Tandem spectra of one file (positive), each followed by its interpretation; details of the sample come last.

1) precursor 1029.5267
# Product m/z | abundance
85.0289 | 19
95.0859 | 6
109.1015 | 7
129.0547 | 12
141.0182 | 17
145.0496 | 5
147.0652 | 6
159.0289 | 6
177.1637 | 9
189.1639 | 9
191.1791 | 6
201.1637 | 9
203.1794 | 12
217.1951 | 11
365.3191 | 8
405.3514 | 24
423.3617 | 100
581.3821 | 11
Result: Likely Pisumsaponin I, CC1OC(OC2C(OC3C(OC4CCC5(C)C(CCC6(C)C5CC=C5C7CC(C)(C)CC(OC(=O)CC(=O)O)C7(C)CCC56C)C4(C)CO)OC(C(=O)O)C(O)C3O)OC(CO)C(O)C2O)C(O)C(O)C1O or a close isomer (C51H80O21, [M+H]+). Likely class: Prenol lipids. Estimated probability 0.84. Retention 384 s.
Structure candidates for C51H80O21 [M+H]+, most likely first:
- Pisumsaponin I, CC1OC(OC2C(OC3C(OC4CCC5(C)C(CCC6(C)C5CC=C5C7CC(C)(C)CC(OC(=O)CC(=O)O)C7(C)CCC56C)C4(C)CO)OC(C(=O)O)C(O)C3O)OC(CO)C(O)C2O)C(O)C(O)C1O 0.08
- 3-(4'O-Malonyl)Rha(1-2)Gal(1-2)GluA-Soyasaponenol B( NMR), CC1OC(OC2C(OC3C(OC4CCC5(C)C(CCC6(C)C5CC=C5C7CC(C)(C)CC(O)C7(C)CCC56C)C4(C)CO)OC(C(=O)O)C(O)C3O)OC(CO)C(O)C2O)C(O)C(O)C1OC(=O)CC(=O)O 0.06
- none of these 0.86
Peaks:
- 581.3821 C36H53O6+
- 423.3617 C30H47O+
- 405.3514 C30H45+
- 365.3191 C27H41+
- 217.1951 C16H25+
- 203.1794 C15H23+
- 201.1637 C15H21+
- 191.1791 C14H23+
- 189.1639 C14H21+
- 177.1637 C13H21+
- 159.0289 C6H7O5+
- 147.0652 C6H11O4+
- 145.0496 C6H9O4+
- 141.0182 C6H5O4+
- 129.0547 C6H9O3+
- 109.1015 C8H13+
- 95.0859 C7H11+
- 85.0289 C4H5O2+

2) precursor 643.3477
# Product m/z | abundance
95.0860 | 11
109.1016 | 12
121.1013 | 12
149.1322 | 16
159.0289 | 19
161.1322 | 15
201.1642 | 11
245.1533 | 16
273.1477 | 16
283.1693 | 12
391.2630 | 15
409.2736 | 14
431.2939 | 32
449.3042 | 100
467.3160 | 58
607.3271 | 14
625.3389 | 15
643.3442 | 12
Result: Ion formula probably C36H51O10+. Estimated probability 0.88. Retention 391 s.
Peaks:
- 643.3442 precursor
- 625.3389 C36H49O9+ (H2O lost)
- 607.3271 C36H47O8+ (2 H2O lost)
- 467.3160 C30H43O4+
- 449.3042 C30H41O3+
- 431.2939 C30H39O2+
- 409.2736 C27H37O3+
- 391.2630 C27H35O2+
- 283.1693 C19H23O2+
- 273.1477 C17H21O3+
- 245.1533 C16H21O2+
- 201.1642 C15H21+
- 161.1322 C12H17+
- 159.0289 C6H7O5+
- 121.1013 C9H13+
- 109.1016 C8H13+
- 95.0860 C7H11+

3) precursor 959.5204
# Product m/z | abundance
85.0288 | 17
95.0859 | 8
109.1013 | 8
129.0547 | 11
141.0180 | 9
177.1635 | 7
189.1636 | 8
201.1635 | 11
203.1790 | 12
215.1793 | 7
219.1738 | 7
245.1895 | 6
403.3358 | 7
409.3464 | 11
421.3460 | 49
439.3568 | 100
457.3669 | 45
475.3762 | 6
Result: Tentatively soyasaponin A3, CC1OC(OC2C(OC3C(OC4CCC5(C)C(CCC6(C)C5CC=C5C7CC(C)(C)C(O)C(O)C7(C)CCC56C)C4(C)CO)OC(C(=O)O)C(O)C3O)OC(CO)C(O)C2O)C(O)C(O)C1O or a related isomer (C48H78O19, [M+H]+). Estimated probability 0.52. Retention 382 s.
Structure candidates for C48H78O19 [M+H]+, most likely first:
- CC1OC(OC2C(OC3C(OC4CCC5(C)C(CCC6(C)C5CC=C5C7CC(C)(CO)CC(O)C7(C)CCC56C)C4(C)CO)OC(C(=O)O)C(O)C3O)OC(CO)C(O)C2O)C(O)C(O)C1O 0.20
- soyasaponin A3, CC1OC(OC2C(OC3C(OC4CCC5(C)C(CCC6(C)C5CC=C5C7CC(C)(C)C(O)C(O)C7(C)CCC56C)C4(C)CO)OC(C(=O)O)C(O)C3O)OC(CO)C(O)C2O)C(O)C(O)C1O 0.10
- none of these 0.70
Peaks:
- 457.3669 C30H49O3+
- 439.3568 C30H47O2+
- 421.3460 C30H45O+
- 409.3464 C29H45O+
- 403.3358 C30H43+
- 245.1895 C17H25O+
- 219.1738 C15H23O+
- 215.1793 C16H23+
- 203.1790 C15H23+
- 201.1635 C15H21+
- 189.1636 C14H21+
- 177.1635 C13H21+
- 141.0180 C6H5O4+
- 129.0547 C6H9O3+
- 109.1013 C8H13+
- 95.0859 C7H11+
- 85.0288 C4H5O2+

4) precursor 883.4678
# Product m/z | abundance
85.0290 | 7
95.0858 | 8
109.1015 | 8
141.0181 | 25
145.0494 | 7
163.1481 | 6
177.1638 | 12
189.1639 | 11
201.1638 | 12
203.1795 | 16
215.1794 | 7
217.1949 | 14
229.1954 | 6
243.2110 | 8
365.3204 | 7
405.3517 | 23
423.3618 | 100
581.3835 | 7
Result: Ion C45H71O17+, likely [M+H]+ of C45H70O17; structure open. Estimated probability 0.82. Retention 386 s.
Peaks:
- 581.3835 C36H53O6+
- 423.3618 C30H47O+
- 405.3517 C30H45+
- 365.3204 C27H41+
- 243.2110 C18H27+
- 229.1954 C17H25+
- 217.1949 C16H25+
- 215.1794 C16H23+
- 203.1795 C15H23+
- 201.1638 C15H21+
- 189.1639 C14H21+
- 177.1638 C13H21+
- 163.1481 C12H19+
- 145.0494 C6H9O4+
- 141.0181 C6H5O4+
- 109.1015 C8H13+
- 95.0858 C7H11+
- 85.0290 C4H5O2+

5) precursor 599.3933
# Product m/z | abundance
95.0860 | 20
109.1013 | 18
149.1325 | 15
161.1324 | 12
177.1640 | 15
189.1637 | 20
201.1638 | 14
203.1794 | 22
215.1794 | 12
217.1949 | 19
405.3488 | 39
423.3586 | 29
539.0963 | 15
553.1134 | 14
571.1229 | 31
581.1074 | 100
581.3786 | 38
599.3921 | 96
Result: The ion is C36H55O7+. Retention 394 s.

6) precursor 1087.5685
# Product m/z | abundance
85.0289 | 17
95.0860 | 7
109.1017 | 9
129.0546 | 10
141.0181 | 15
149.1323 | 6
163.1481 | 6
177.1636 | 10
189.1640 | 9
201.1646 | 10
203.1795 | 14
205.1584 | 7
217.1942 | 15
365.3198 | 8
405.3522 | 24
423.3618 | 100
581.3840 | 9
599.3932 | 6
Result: Ion C54H87O22+, likely [M+H-H2O]+ of C54H88O23; structure open. Estimated probability 0.90. Retention 382 s.
Structure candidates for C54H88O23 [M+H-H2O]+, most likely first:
- Primulic acid, CC1OC(OC2C(OC3CCC4(C)C(CCC5(C)C4CC=C4C6CC(C)(C)CCC6(CO)C(O)CC45C)C3(C)C)OC(C(=O)O)C(OC3OC(COC4OC(CO)C(O)C(O)C4O)C(O)C(O)C3O)C2O)C(O)C(O)C1O 0.20
- none of these 0.80
Peaks:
- 599.3932 C36H55O7+
- 423.3618 C30H47O+
- 405.3522 C30H45+
- 365.3198 C27H41+
- 217.1942 C16H25+
- 205.1584 C14H21O+
- 203.1795 C15H23+
- 201.1646 C15H21+
- 189.1640 C14H21+
- 177.1636 C13H21+
- 163.1481 C12H19+
- 141.0181 C6H5O4+
- 129.0546 C6H9O3+
- 109.1017 C8H13+
- 95.0860 C7H11+
- 85.0289 C4H5O2+

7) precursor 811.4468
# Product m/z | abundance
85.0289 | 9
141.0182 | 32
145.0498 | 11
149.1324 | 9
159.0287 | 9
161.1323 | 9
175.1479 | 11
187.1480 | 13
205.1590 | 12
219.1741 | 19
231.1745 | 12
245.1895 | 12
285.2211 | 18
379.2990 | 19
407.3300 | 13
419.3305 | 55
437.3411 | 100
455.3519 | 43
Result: Ion C42H67O15+, likely [M+H]+ of C42H66O15; structure open. Estimated probability 0.79. Retention 378 s.
Structure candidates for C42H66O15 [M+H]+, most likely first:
- Azukisaponin III, CC1(C(=O)O)CCC2(C)CCC3(C)C(=CCC4C5(C)CCC(OC6OC(C(=O)O)C(O)C(O)C6OC6OC(CO)C(O)C(O)C6O)C(C)(CO)C5CCC43C)C2C1 0.12
- none of these 0.88
Peaks:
- 455.3519 C30H47O3+
- 437.3411 C30H45O2+
- 419.3305 C30H43O+
- 407.3300 C29H43O+
- 379.2990 C27H39O+
- 285.2211 C20H29O+
- 245.1895 C17H25O+
- 231.1745 C16H23O+
- 219.1741 C15H23O+
- 205.1590 C14H21O+
- 187.1480 C14H19+
- 175.1479 C13H19+
- 161.1323 C12H17+
- 159.0287 C6H7O5+
- 145.0498 C6H9O4+
- 141.0182 C6H5O4+
- 85.0289 C4H5O2+

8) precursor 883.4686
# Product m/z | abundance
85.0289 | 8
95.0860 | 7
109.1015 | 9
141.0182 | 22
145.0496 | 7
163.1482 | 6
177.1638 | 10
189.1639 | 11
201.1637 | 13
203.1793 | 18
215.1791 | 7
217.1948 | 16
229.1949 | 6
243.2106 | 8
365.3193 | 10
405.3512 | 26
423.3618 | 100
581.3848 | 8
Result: Ion C45H71O17+, likely [M+H]+ of C45H70O17; structure open. Estimated probability 0.82. Retention 385 s.
Peaks:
- 581.3848 C36H53O6+
- 423.3618 C30H47O+
- 405.3512 C30H45+
- 365.3193 C27H41+
- 243.2106 C18H27+
- 229.1949 C17H25+
- 217.1948 C16H25+
- 215.1791 C16H23+
- 203.1793 C15H23+
- 201.1637 C15H21+
- 189.1639 C14H21+
- 177.1638 C13H21+
- 163.1482 C12H19+
- 145.0496 C6H9O4+
- 141.0182 C6H5O4+
- 109.1015 C8H13+
- 95.0860 C7H11+
- 85.0289 C4H5O2+

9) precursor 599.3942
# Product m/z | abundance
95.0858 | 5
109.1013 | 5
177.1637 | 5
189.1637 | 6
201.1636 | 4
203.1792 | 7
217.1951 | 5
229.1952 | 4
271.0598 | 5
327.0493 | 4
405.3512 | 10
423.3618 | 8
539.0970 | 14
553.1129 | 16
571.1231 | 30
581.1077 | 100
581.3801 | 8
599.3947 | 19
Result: The ion is C36H55O7+. Much of the strong signal is not assigned to this ion. Retention 393 s.

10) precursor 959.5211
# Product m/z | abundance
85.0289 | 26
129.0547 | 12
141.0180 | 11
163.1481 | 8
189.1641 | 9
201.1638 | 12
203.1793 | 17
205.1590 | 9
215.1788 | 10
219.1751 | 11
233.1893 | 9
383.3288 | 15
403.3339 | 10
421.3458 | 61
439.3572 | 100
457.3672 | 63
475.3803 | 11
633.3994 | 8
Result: Tentatively soyasaponin A3, CC1OC(OC2C(OC3C(OC4CCC5(C)C(CCC6(C)C5CC=C5C7CC(C)(C)C(O)C(O)C7(C)CCC56C)C4(C)CO)OC(C(=O)O)C(O)C3O)OC(CO)C(O)C2O)C(O)C(O)C1O or a related isomer (C48H78O19, [M+H]+). Estimated probability 0.52. Retention 383 s.
Structure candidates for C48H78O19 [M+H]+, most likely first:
- CC1OC(OC2C(OC3C(OC4CCC5(C)C(CCC6(C)C5CC=C5C7CC(C)(CO)CC(O)C7(C)CCC56C)C4(C)CO)OC(C(=O)O)C(O)C3O)OC(CO)C(O)C2O)C(O)C(O)C1O 0.20
- soyasaponin A3, CC1OC(OC2C(OC3C(OC4CCC5(C)C(CCC6(C)C5CC=C5C7CC(C)(C)C(O)C(O)C7(C)CCC56C)C4(C)CO)OC(C(=O)O)C(O)C3O)OC(CO)C(O)C2O)C(O)C(O)C1O 0.10
- none of these 0.70
Peaks:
- 633.3994 C36H57O9+
- 475.3803 C30H51O4+
- 457.3672 C30H49O3+
- 439.3572 C30H47O2+
- 421.3458 C30H45O+
- 233.1893 C16H25O+
- 219.1751 C15H23O+
- 215.1788 C16H23+
- 205.1590 C14H21O+
- 203.1793 C15H23+
- 201.1638 C15H21+
- 189.1641 C14H21+
- 163.1481 C12H19+
- 141.0180 C6H5O4+
- 129.0547 C6H9O3+
- 85.0289 C4H5O2+

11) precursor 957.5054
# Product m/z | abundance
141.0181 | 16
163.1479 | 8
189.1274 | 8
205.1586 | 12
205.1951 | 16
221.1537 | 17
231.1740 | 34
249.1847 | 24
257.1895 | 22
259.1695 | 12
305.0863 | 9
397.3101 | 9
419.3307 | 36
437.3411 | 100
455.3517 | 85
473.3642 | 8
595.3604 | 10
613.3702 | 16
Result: Tentatively CC1OC(OC2C(OC3C(OC4CCC5(C)C(CCC6(C)C5CC=C5C7CC(C)(C)CC(O)C7(C=O)CCC56C)C4(C)CO)OC(C(=O)O)C(O)C3O)OC(CO)C(O)C2O)C(O)C(O)C1O or a related isomer (C48H76O19, [M+H]+). Estimated probability 0.51. Retention 381 s.
Peaks:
- 473.3642 C30H49O4+
- 455.3517 C30H47O3+
- 437.3411 C30H45O2+
- 419.3307 C30H43O+
- 397.3101 C27H41O2+
- 305.0863 C12H17O9+
- 259.1695 C17H23O2+
- 257.1895 C18H25O+
- 249.1847 C16H25O2+
- 231.1740 C16H23O+
- 221.1537 C14H21O2+
- 205.1951 C15H25+
- 205.1586 C14H21O+
- 189.1274 C13H17O+
- 163.1479 C12H19+
- 141.0181 C6H5O4+

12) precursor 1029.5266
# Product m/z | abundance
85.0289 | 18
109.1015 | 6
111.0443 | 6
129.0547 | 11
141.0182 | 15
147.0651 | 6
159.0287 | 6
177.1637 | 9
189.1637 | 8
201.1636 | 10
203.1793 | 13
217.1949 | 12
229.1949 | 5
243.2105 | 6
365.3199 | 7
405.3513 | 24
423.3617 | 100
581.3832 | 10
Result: Likely Pisumsaponin I, CC1OC(OC2C(OC3C(OC4CCC5(C)C(CCC6(C)C5CC=C5C7CC(C)(C)CC(OC(=O)CC(=O)O)C7(C)CCC56C)C4(C)CO)OC(C(=O)O)C(O)C3O)OC(CO)C(O)C2O)C(O)C(O)C1O or a close isomer (C51H80O21, [M+H]+). Likely class: Prenol lipids. Estimated probability 0.84. Retention 385 s.
Structure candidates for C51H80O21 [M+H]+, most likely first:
- Pisumsaponin I, CC1OC(OC2C(OC3C(OC4CCC5(C)C(CCC6(C)C5CC=C5C7CC(C)(C)CC(OC(=O)CC(=O)O)C7(C)CCC56C)C4(C)CO)OC(C(=O)O)C(O)C3O)OC(CO)C(O)C2O)C(O)C(O)C1O 0.08
- 3-(4'O-Malonyl)Rha(1-2)Gal(1-2)GluA-Soyasaponenol B( NMR), CC1OC(OC2C(OC3C(OC4CCC5(C)C(CCC6(C)C5CC=C5C7CC(C)(C)CC(O)C7(C)CCC56C)C4(C)CO)OC(C(=O)O)C(O)C3O)OC(CO)C(O)C2O)C(O)C(O)C1OC(=O)CC(=O)O 0.06
- none of these 0.86
Peaks:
- 581.3832 C36H53O6+
- 423.3617 C30H47O+
- 405.3513 C30H45+
- 365.3199 C27H41+
- 243.2105 C18H27+
- 229.1949 C17H25+
- 217.1949 C16H25+
- 203.1793 C15H23+
- 201.1636 C15H21+
- 189.1637 C14H21+
- 177.1637 C13H21+
- 159.0287 C6H7O5+
- 147.0651 C6H11O4+
- 141.0182 C6H5O4+
- 129.0547 C6H9O3+
- 111.0443 C6H7O2+
- 109.1015 C8H13+
- 85.0289 C4H5O2+

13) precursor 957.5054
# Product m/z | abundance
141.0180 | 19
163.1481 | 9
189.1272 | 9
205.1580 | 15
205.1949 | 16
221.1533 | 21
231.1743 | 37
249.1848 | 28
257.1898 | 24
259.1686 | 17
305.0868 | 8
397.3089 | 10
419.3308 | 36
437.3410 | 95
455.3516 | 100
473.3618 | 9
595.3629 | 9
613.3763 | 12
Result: Tentatively CC1OC(OC2C(OC3C(OC4CCC5(C)C(CCC6(C)C5CC=C5C7CC(C)(C)CC(O)C7(C=O)CCC56C)C4(C)CO)OC(C(=O)O)C(O)C3O)OC(CO)C(O)C2O)C(O)C(O)C1O or a related isomer (C48H76O19, [M+H]+). Estimated probability 0.51. Retention 382 s.
Peaks:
- 613.3763 C36H53O8+
- 595.3629 C36H51O7+
- 473.3618 C30H49O4+
- 455.3516 C30H47O3+
- 437.3410 C30H45O2+
- 419.3308 C30H43O+
- 397.3089 C27H41O2+
- 305.0868 C12H17O9+
- 259.1686 C17H23O2+
- 257.1898 C18H25O+
- 249.1848 C16H25O2+
- 231.1743 C16H23O+
- 221.1533 C14H21O2+
- 205.1949 C15H25+
- 205.1580 C14H21O+
- 189.1272 C13H17O+
- 163.1481 C12H19+
- 141.0180 C6H5O4+

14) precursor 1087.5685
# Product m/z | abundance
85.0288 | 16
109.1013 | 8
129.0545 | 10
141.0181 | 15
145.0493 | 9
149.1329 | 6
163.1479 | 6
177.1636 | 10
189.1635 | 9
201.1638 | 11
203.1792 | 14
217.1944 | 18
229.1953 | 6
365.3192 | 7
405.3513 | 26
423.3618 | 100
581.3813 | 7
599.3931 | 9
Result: Ion C54H87O22+, likely [M+H-H2O]+ of C54H88O23; structure open. Estimated probability 0.90. Retention 381 s.
Structure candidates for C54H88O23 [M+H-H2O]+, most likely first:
- Primulic acid, CC1OC(OC2C(OC3CCC4(C)C(CCC5(C)C4CC=C4C6CC(C)(C)CCC6(CO)C(O)CC45C)C3(C)C)OC(C(=O)O)C(OC3OC(COC4OC(CO)C(O)C(O)C4O)C(O)C(O)C3O)C2O)C(O)C(O)C1O 0.20
- none of these 0.80
Peaks:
- 599.3931 C36H55O7+
- 423.3618 C30H47O+
- 405.3513 C30H45+
- 365.3192 C27H41+
- 229.1953 C17H25+
- 217.1944 C16H25+
- 203.1792 C15H23+
- 201.1638 C15H21+
- 189.1635 C14H21+
- 177.1636 C13H21+
- 163.1479 C12H19+
- 145.0493 C6H9O4+
- 141.0181 C6H5O4+
- 129.0545 C6H9O3+
- 109.1013 C8H13+
- 85.0288 C4H5O2+

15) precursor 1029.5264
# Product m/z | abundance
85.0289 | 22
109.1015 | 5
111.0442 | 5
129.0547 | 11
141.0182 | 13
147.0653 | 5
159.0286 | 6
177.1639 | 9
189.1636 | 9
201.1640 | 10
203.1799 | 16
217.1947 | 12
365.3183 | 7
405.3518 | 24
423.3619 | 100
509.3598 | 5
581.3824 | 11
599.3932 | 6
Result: Likely Pisumsaponin I, CC1OC(OC2C(OC3C(OC4CCC5(C)C(CCC6(C)C5CC=C5C7CC(C)(C)CC(OC(=O)CC(=O)O)C7(C)CCC56C)C4(C)CO)OC(C(=O)O)C(O)C3O)OC(CO)C(O)C2O)C(O)C(O)C1O or a close isomer (C51H80O21, [M+H]+). Likely class: Prenol lipids. Estimated probability 0.84. Retention 388 s.
Structure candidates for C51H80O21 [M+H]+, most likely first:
- Pisumsaponin I, CC1OC(OC2C(OC3C(OC4CCC5(C)C(CCC6(C)C5CC=C5C7CC(C)(C)CC(OC(=O)CC(=O)O)C7(C)CCC56C)C4(C)CO)OC(C(=O)O)C(O)C3O)OC(CO)C(O)C2O)C(O)C(O)C1O 0.08
- 3-(4'O-Malonyl)Rha(1-2)Gal(1-2)GluA-Soyasaponenol B( NMR), CC1OC(OC2C(OC3C(OC4CCC5(C)C(CCC6(C)C5CC=C5C7CC(C)(C)CC(O)C7(C)CCC56C)C4(C)CO)OC(C(=O)O)C(O)C3O)OC(CO)C(O)C2O)C(O)C(O)C1OC(=O)CC(=O)O 0.06
- none of these 0.86
Peaks:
- 599.3932 C36H55O7+
- 581.3824 C36H53O6+
- 423.3619 C30H47O+
- 405.3518 C30H45+
- 217.1947 C16H25+
- 203.1799 C15H23+
- 201.1640 C15H21+
- 189.1636 C14H21+
- 177.1639 C13H21+
- 159.0286 C6H7O5+
- 147.0653 C6H11O4+
- 141.0182 C6H5O4+
- 129.0547 C6H9O3+
- 111.0442 C6H7O2+
- 109.1015 C8H13+
- 85.0289 C4H5O2+

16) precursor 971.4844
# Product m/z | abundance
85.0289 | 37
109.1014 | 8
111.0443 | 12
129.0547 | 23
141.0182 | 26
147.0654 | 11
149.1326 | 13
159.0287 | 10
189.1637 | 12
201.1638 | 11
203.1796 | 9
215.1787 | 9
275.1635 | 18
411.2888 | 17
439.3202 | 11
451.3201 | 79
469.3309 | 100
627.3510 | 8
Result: Tentatively CC1OC(OC2C(OC3C(OC4CCC5(C)C(CCC6(C)C5CC=C5C7CC(C)(C(=O)O)CC(=O)C7(C)CCC56C)C4(C)CO)OC(C(=O)O)C(O)C3O)OC(CO)C(O)C2O)C(O)C(O)C1O or a related isomer (C48H74O20, [M+H]+). Estimated probability 0.51. Retention 377 s.
Peaks:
- 627.3510 C36H51O9+
- 469.3309 C30H45O4+
- 451.3201 C30H43O3+
- 439.3202 C29H43O3+
- 411.2888 C27H39O3+
- 275.1635 C17H23O3+
- 215.1787 C16H23+
- 203.1796 C15H23+
- 201.1638 C15H21+
- 189.1637 C14H21+
- 159.0287 C6H7O5+
- 147.0654 C6H11O4+
- 141.0182 C6H5O4+
- 129.0547 C6H9O3+
- 111.0443 C6H7O2+
- 109.1014 C8H13+
- 85.0289 C4H5O2+

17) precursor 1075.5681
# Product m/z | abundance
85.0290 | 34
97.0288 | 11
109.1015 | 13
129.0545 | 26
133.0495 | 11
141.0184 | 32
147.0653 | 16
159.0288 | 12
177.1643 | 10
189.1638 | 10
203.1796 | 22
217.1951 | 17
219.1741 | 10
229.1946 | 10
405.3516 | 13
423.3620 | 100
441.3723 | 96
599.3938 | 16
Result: Likely CC1OC(OC2CC(C)(C)CC3C4=CCC5C6(C)CCC(OC7OC(C(=O)O)C(O)C(O)C7OC7OC(CO)C(O)C(O)C7OC7OCC(O)C(O)C7O)C(C)(CO)C6CCC5(C)C4(C)CCC23C)C(O)C(O)C1O or a close isomer (C53H86O22, [M+H]+). Estimated probability 0.81. Retention 387 s.
Peaks:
- 599.3938 C36H55O7+
- 441.3723 C30H49O2+
- 423.3620 C30H47O+
- 405.3516 C30H45+
- 229.1946 C17H25+
- 219.1741 C15H23O+
- 217.1951 C16H25+
- 203.1796 C15H23+
- 189.1638 C14H21+
- 177.1643 C13H21+
- 159.0288 C6H7O5+
- 147.0653 C6H11O4+
- 141.0184 C6H5O4+
- 133.0495 C5H9O4+
- 129.0545 C6H9O3+
- 109.1015 C8H13+
- 97.0288 C5H5O2+
- 85.0290 C4H5O2+

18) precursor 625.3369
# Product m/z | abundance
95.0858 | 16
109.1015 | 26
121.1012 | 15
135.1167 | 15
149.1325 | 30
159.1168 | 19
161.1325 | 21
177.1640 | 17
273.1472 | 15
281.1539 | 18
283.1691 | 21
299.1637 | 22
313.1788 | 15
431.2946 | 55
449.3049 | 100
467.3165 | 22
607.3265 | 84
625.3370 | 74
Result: Ion formula probably C36H49O9+. Estimated probability 0.79. Retention 390 s.
Peaks:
- 625.3370 precursor
- 607.3265 C36H47O8+ (H2O lost)
- 467.3165 C30H43O4+
- 449.3049 C30H41O3+
- 431.2946 C30H39O2+
- 313.1788 C20H25O3+
- 299.1637 C19H23O3+
- 283.1691 C19H23O2+
- 281.1539 C19H21O2+
- 177.1640 C13H21+
- 161.1325 C12H17+
- 159.1168 C12H15+
- 135.1167 C10H15+
- 121.1012 C9H13+
- 109.1015 C8H13+
- 95.0858 C7H11+

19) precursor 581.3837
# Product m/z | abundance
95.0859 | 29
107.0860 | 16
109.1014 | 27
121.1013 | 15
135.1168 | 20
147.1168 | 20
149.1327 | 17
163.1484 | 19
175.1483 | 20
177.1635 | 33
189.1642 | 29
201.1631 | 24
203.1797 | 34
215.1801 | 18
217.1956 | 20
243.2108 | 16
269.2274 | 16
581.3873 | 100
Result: Ion formula probably C36H53O6+. Estimated probability 0.78. Retention 387 s.
Peaks:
- 581.3873 precursor
- 269.2274 C20H29+
- 243.2108 C18H27+
- 217.1956 C16H25+
- 215.1801 C16H23+
- 203.1797 C15H23+
- 201.1631 C15H21+
- 189.1642 C14H21+
- 177.1635 C13H21+
- 175.1483 C13H19+
- 163.1484 C12H19+
- 147.1168 C11H15+
- 135.1168 C10H15+
- 121.1013 C9H13+
- 109.1014 C8H13+
- 107.0860 C8H11+
- 95.0859 C7H11+

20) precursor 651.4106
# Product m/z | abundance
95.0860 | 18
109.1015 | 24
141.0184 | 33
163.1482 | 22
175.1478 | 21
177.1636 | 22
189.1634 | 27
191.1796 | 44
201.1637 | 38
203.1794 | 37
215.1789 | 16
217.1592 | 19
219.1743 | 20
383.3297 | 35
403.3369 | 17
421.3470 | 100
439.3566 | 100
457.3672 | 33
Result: Tentatively soyasapogenol A 3-O-beta-glucuronide, CC1(C)CC2C3=CCC4C5(C)CCC(OC6OC(C(=O)O)C(O)C(O)C6O)C(C)(CO)C5CCC4(C)C3(C)CCC2(C)C(O)C1O or a related isomer (C36H58O10, [M+H]+). Estimated probability 0.51. Retention 383 s.
Structure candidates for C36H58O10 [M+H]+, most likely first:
- soyasapogenol A 3-O-beta-glucuronide, CC1(C)CC2C3=CCC4C5(C)CCC(OC6OC(C(=O)O)C(O)C(O)C6O)C(C)(CO)C5CCC4(C)C3(C)CCC2(C)C(O)C1O 0.28
- none of these 0.72
Peaks:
- 457.3672 C30H49O3+
- 439.3566 C30H47O2+
- 421.3470 C30H45O+
- 383.3297 C27H43O+
- 219.1743 C15H23O+
- 217.1592 C15H21O+
- 215.1789 C16H23+
- 203.1794 C15H23+
- 201.1637 C15H21+
- 191.1796 C14H23+
- 189.1634 C14H21+
- 177.1636 C13H21+
- 175.1478 C13H19+
- 163.1482 C12H19+
- 141.0184 C6H5O4+
- 109.1015 C8H13+
- 95.0860 C7H11+

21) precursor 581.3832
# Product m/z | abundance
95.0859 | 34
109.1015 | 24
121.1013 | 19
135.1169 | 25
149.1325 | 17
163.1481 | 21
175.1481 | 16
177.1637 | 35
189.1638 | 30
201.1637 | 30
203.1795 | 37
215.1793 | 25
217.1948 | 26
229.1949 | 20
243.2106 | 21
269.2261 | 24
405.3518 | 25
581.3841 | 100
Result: Ion formula probably C36H53O6+. Estimated probability 0.78. Retention 386 s.
Peaks:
- 581.3841 precursor
- 405.3518 C30H45+
- 269.2261 C20H29+
- 243.2106 C18H27+
- 229.1949 C17H25+
- 217.1948 C16H25+
- 215.1793 C16H23+
- 203.1795 C15H23+
- 201.1637 C15H21+
- 189.1638 C14H21+
- 177.1637 C13H21+
- 175.1481 C13H19+
- 163.1481 C12H19+
- 135.1169 C10H15+
- 121.1013 C9H13+
- 109.1015 C8H13+
- 95.0859 C7H11+

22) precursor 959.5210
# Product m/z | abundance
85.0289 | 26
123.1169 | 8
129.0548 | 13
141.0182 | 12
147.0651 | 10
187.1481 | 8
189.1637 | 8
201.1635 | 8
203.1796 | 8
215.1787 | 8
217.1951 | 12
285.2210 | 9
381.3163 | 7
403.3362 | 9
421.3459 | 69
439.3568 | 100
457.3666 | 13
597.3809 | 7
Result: Tentatively soyasaponin A3, CC1OC(OC2C(OC3C(OC4CCC5(C)C(CCC6(C)C5CC=C5C7CC(C)(C)C(O)C(O)C7(C)CCC56C)C4(C)CO)OC(C(=O)O)C(O)C3O)OC(CO)C(O)C2O)C(O)C(O)C1O or a related isomer (C48H78O19, [M+H]+). Estimated probability 0.52. Retention 377 s.
Structure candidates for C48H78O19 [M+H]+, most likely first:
- CC1OC(OC2C(OC3C(OC4CCC5(C)C(CCC6(C)C5CC=C5C7CC(C)(CO)CC(O)C7(C)CCC56C)C4(C)CO)OC(C(=O)O)C(O)C3O)OC(CO)C(O)C2O)C(O)C(O)C1O 0.20
- soyasaponin A3, CC1OC(OC2C(OC3C(OC4CCC5(C)C(CCC6(C)C5CC=C5C7CC(C)(C)C(O)C(O)C7(C)CCC56C)C4(C)CO)OC(C(=O)O)C(O)C3O)OC(CO)C(O)C2O)C(O)C(O)C1O 0.10
- none of these 0.70
Peaks:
- 597.3809 C36H53O7+
- 457.3666 C30H49O3+
- 439.3568 C30H47O2+
- 421.3459 C30H45O+
- 403.3362 C30H43+
- 381.3163 C27H41O+
- 285.2210 C20H29O+
- 217.1951 C16H25+
- 215.1787 C16H23+
- 203.1796 C15H23+
- 201.1635 C15H21+
- 189.1637 C14H21+
- 187.1481 C14H19+
- 147.0651 C6H11O4+
- 141.0182 C6H5O4+
- 129.0548 C6H9O3+
- 123.1169 C9H15+
- 85.0289 C4H5O2+

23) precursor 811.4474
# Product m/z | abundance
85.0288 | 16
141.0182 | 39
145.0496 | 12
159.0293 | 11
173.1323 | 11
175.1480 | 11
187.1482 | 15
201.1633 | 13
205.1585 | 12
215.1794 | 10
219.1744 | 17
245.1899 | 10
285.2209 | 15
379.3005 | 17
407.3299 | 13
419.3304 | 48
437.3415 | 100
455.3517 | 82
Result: Ion C42H67O15+, likely [M+H]+ of C42H66O15; structure open. Estimated probability 0.80. Retention 377 s.
Structure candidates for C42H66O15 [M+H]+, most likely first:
- Azukisaponin III, CC1(C(=O)O)CCC2(C)CCC3(C)C(=CCC4C5(C)CCC(OC6OC(C(=O)O)C(O)C(O)C6OC6OC(CO)C(O)C(O)C6O)C(C)(CO)C5CCC43C)C2C1 0.12
- none of these 0.88
Peaks:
- 455.3517 C30H47O3+
- 437.3415 C30H45O2+
- 419.3304 C30H43O+
- 407.3299 C29H43O+
- 379.3005 C27H39O+
- 285.2209 C20H29O+
- 245.1899 C17H25O+
- 219.1744 C15H23O+
- 215.1794 C16H23+
- 205.1585 C14H21O+
- 201.1633 C15H21+
- 187.1482 C14H19+
- 175.1480 C13H19+
- 173.1323 C13H17+
- 159.0293 C6H7O5+
- 145.0496 C6H9O4+
- 141.0182 C6H5O4+
- 85.0288 C4H5O2+

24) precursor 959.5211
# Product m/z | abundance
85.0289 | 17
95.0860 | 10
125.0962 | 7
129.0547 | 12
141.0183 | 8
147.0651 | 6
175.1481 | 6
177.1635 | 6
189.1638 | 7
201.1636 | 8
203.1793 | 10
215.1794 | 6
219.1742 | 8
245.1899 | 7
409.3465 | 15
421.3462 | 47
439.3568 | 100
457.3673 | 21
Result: Tentatively soyasaponin A3, CC1OC(OC2C(OC3C(OC4CCC5(C)C(CCC6(C)C5CC=C5C7CC(C)(C)C(O)C(O)C7(C)CCC56C)C4(C)CO)OC(C(=O)O)C(O)C3O)OC(CO)C(O)C2O)C(O)C(O)C1O or a related isomer (C48H78O19, [M+H]+). Estimated probability 0.52. Retention 381 s.
Structure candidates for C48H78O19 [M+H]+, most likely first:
- CC1OC(OC2C(OC3C(OC4CCC5(C)C(CCC6(C)C5CC=C5C7CC(C)(CO)CC(O)C7(C)CCC56C)C4(C)CO)OC(C(=O)O)C(O)C3O)OC(CO)C(O)C2O)C(O)C(O)C1O 0.20
- soyasaponin A3, CC1OC(OC2C(OC3C(OC4CCC5(C)C(CCC6(C)C5CC=C5C7CC(C)(C)C(O)C(O)C7(C)CCC56C)C4(C)CO)OC(C(=O)O)C(O)C3O)OC(CO)C(O)C2O)C(O)C(O)C1O 0.10
- none of these 0.70
Peaks:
- 457.3673 C30H49O3+
- 439.3568 C30H47O2+
- 421.3462 C30H45O+
- 409.3465 C29H45O+
- 245.1899 C17H25O+
- 219.1742 C15H23O+
- 215.1794 C16H23+
- 203.1793 C15H23+
- 201.1636 C15H21+
- 189.1638 C14H21+
- 177.1635 C13H21+
- 175.1481 C13H19+
- 147.0651 C6H11O4+
- 141.0183 C6H5O4+
- 129.0547 C6H9O3+
- 125.0962 C8H13O+
- 95.0860 C7H11+
- 85.0289 C4H5O2+

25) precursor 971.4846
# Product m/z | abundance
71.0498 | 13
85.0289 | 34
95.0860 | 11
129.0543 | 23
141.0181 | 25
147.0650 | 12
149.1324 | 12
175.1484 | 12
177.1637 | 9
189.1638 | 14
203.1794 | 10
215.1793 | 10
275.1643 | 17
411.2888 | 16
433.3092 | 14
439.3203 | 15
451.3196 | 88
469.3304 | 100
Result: Tentatively CC1OC(OC2C(OC3C(OC4CCC5(C)C(CCC6(C)C5CC=C5C7CC(C)(C(=O)O)CC(=O)C7(C)CCC56C)C4(C)CO)OC(C(=O)O)C(O)C3O)OC(CO)C(O)C2O)C(O)C(O)C1O or a related isomer (C48H74O20, [M+H]+). Estimated probability 0.51. Retention 379 s.
Peaks:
- 469.3304 C30H45O4+
- 451.3196 C30H43O3+
- 439.3203 C29H43O3+
- 433.3092 C30H41O2+
- 411.2888 C27H39O3+
- 275.1643 C17H23O3+
- 215.1793 C16H23+
- 203.1794 C15H23+
- 189.1638 C14H21+
- 177.1637 C13H21+
- 175.1484 C13H19+
- 147.0650 C6H11O4+
- 141.0181 C6H5O4+
- 129.0543 C6H9O3+
- 95.0860 C7H11+
- 85.0289 C4H5O2+
- 71.0498 C4H7O+

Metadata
Species: Acmispon argophyllus
Mass spectrometer: Orbitrap Fusion
Study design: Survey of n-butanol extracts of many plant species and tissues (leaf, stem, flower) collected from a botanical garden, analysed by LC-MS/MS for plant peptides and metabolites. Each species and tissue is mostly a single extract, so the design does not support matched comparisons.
Setting: botanical garden, adult live plants
Study: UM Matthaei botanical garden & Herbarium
Keywords: Plant peptides
